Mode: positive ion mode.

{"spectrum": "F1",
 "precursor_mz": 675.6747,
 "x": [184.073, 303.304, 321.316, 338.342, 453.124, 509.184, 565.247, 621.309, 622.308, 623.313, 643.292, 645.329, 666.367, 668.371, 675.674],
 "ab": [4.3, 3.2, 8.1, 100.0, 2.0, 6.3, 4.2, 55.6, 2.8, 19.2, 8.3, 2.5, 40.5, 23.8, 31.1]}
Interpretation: The ion is C44H87N2O2+. tR 281 s.

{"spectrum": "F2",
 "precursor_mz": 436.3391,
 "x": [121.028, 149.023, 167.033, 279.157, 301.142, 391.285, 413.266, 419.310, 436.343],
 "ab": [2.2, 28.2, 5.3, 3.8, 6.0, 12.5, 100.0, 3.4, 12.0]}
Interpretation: The ion is C26H46NO4+. This scan alone may not settle the call. Much of the strong signal is not assigned to this ion. tR 297 s.

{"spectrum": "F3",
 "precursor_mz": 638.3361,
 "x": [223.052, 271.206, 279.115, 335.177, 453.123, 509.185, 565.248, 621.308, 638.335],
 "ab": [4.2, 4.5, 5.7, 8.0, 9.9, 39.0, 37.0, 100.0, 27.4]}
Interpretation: Tentative composition C33H54NO7P2+. (p = 0.59). tR 297 s.
Possible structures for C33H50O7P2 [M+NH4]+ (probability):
CC(C)(C)c1ccc(OP2OCC3(CO2)COP(=O)(Oc2ccc(C(C)(C)C)cc2C(C)(C)C)OC3)c(C(C)(C)C)c1 0.39
none of these 0.61
Peaks:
223.052: C11H12O3P+
271.206: C19H27O+
453.123: C21H27O7P2+
509.185: C25H35O7P2+
565.248: C29H43O7P2+ (C4H11N lost)
621.308: C33H51O7P2+ (NH3 lost)
638.335: C33H54NO7P2+ (precursor)

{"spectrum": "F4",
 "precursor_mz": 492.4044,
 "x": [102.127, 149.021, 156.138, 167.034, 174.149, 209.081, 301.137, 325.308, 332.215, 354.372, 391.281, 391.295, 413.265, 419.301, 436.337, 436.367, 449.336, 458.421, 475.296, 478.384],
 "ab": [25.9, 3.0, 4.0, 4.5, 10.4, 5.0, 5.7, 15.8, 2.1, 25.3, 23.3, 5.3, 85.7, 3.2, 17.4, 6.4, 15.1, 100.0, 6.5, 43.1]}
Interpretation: Tentative composition C30H54NO4+. This scan alone may not settle the call. Much of the strong signal is not assigned to this ion. tR 308 s.

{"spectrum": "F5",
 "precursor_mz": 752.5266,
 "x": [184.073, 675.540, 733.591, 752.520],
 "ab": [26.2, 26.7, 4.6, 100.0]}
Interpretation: Tentative composition C42H75NO8P+. tR 316 s.

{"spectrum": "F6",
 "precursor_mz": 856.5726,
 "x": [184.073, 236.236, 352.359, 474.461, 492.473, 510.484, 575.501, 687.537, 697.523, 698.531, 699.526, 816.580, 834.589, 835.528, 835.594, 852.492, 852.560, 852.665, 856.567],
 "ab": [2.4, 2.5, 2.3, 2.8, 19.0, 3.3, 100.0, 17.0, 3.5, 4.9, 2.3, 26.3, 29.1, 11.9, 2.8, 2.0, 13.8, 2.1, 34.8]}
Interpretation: Probably Hex2Cer 32:1;O2, C44H83NO13, as [M+Na]+. This ion alone may not settle the call. (p = 0.83). tR 313 s.
Peaks:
492.473: C30H63NNaO2+
856.567: C44H83NNaO13+ (precursor)

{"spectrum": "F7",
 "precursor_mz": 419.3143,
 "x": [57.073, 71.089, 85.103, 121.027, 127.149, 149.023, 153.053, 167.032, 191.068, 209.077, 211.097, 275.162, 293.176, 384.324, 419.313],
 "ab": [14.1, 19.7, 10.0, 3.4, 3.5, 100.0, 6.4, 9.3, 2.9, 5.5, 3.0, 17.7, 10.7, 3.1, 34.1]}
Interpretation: Likely Diisononyl phthalate, CC(C)CCCCCCOC(=O)c1ccccc1C(=O)OCCCCCCC(C)C or a close isomer (C26H42O4, [M+H]+). Class: Benzene and substituted derivatives. (p = 0.76). tR 299 s.
Possible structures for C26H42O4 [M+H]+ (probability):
Diisononyl phthalate, CC(C)CCCCCCOC(=O)c1ccccc1C(=O)OCCCCCCC(C)C 0.76
Bis(3,5,5-trimethylhexyl) phthalate, CC(CCOC(=O)c1ccccc1C(=O)OCCC(C)CC(C)(C)C)CC(C)(C)C 0.08
none of these 0.16
Peaks:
149.023: C8H5O3+
153.053: C8H9O3+
275.162: C17H23O3+
293.176: C17H25O4+
419.313: C26H43O4+ (precursor)

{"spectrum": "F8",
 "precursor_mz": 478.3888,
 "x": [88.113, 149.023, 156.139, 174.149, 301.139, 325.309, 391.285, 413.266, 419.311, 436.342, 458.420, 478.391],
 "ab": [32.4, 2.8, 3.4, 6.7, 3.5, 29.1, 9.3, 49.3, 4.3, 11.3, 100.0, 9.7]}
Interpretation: Tentative composition C29H52NO4+. This scan alone may not settle the call. Much of the strong signal is not assigned to this ion. tR 297 s.

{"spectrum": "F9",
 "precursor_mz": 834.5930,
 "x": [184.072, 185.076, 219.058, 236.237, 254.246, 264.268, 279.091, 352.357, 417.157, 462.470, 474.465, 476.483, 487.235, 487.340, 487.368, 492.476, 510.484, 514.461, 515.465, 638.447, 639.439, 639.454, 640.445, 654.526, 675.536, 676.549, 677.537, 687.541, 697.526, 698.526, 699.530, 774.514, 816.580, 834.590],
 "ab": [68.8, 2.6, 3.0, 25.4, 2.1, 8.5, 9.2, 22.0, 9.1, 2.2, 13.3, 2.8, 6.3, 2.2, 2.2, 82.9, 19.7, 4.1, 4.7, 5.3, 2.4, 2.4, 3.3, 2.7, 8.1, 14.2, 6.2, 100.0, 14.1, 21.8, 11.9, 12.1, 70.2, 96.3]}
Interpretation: Mass differences fit H2O to 816.580. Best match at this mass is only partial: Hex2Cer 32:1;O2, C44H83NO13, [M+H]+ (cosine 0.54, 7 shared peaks). tR 312 s.

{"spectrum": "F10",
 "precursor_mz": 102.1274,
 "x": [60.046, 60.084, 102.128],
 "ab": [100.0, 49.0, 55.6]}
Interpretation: Tentative composition C6H16N+. Much of the strong signal is not assigned to this ion. tR 307 s.

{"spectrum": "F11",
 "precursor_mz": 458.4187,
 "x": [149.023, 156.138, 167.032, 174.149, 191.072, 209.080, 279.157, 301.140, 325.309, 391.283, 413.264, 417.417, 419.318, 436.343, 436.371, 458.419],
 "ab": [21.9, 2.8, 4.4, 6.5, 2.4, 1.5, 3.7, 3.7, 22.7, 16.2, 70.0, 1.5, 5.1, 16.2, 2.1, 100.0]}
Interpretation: Tentative composition C27H56NO4+. This scan alone may not settle the call. tR 297 s.

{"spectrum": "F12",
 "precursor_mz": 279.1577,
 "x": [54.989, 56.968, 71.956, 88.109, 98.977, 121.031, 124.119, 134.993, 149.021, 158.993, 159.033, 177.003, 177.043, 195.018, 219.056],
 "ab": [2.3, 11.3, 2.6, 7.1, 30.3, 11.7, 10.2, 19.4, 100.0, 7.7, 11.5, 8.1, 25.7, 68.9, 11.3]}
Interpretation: The ion is C16H23O4+. Much of the strong signal is not assigned to this ion. tR 312 s.

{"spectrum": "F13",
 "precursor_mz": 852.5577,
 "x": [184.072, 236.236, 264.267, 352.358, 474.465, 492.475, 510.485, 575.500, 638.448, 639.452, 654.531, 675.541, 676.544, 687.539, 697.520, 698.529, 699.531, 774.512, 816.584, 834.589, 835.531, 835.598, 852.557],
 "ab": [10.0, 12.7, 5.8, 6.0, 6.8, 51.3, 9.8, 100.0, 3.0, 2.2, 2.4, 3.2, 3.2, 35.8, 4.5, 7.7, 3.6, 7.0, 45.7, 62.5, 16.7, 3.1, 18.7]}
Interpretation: Tentative composition C43H83NO13P+. (p = 0.87). tR 313 s.
Peaks:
184.072: C5H15NO4P+
236.236: C16H30N+
264.267: C18H34N+
352.358: C23H46NO+
474.465: C32H60NO+
492.475: C32H62NO2+
510.485: C32H64NO3+
575.500: C37H67O4+
687.539: C39H75O9+
698.529: C36H77NO9P+
774.512: C37H77NO13P+ (C6H6 lost)
835.531: C43H80O13P+ (NH3 lost)
852.557: C43H83NO13P+ (precursor)

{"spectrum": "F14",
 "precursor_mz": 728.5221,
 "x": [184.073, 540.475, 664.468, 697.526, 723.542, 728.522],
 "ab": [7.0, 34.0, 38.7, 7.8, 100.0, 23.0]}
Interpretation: Tentative composition C40H75NO8P+. This scan alone may not settle the call. Much of the strong signal is not assigned to this ion. tR 324 s.

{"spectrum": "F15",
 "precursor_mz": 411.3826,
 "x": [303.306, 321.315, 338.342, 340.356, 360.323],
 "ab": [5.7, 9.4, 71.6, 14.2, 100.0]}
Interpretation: Tentative composition C26H51O3+. This scan alone may not settle the call. Much of the strong signal is not assigned to this ion. tR 280 s.

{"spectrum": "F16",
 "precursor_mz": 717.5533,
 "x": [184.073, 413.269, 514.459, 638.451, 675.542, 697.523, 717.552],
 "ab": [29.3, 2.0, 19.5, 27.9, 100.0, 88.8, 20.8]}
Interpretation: Tentative composition C39H78N2O7P+. This scan alone may not settle the call. tR 308 s.

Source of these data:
Sample origin: Homo sapiens
Material: plasma
Project: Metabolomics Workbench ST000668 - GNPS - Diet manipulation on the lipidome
